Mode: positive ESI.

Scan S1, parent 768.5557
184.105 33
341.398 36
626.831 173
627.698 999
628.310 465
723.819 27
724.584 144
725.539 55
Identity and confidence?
Tentative composition C43H79NO8P+. Some main peaks are unassigned, so the spectrum may be mixed. Elutes at 1272 s.

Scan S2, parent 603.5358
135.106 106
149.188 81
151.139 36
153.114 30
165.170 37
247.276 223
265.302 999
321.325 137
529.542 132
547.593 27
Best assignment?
The ion is C39H71O4+. A better scan would help confirm this. Some main peaks are unassigned, so the spectrum may be mixed. Elutes at 1278 s.

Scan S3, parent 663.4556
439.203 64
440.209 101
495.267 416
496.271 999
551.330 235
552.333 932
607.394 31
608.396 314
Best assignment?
Likely Tris(2,4-di-tert-butylphenyl)phosphate, CC(C)(C)c1ccc(OP(=O)(Oc2ccc(C(C)(C)C)cc2C(C)(C)C)Oc2ccc(C(C)(C)C)cc2C(C)(C)C)c(C(C)(C)C)c1 (C42H63O4P, [M+H]+). Elutes at 1283 s.

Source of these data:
Organism or sample type: Homo sapiens
Instrument: LTQ Orbitrap Velos
This injection: strain: HEK293T; treatment: viral protein N plasmid; time: 48 h; material: cells
Dataset: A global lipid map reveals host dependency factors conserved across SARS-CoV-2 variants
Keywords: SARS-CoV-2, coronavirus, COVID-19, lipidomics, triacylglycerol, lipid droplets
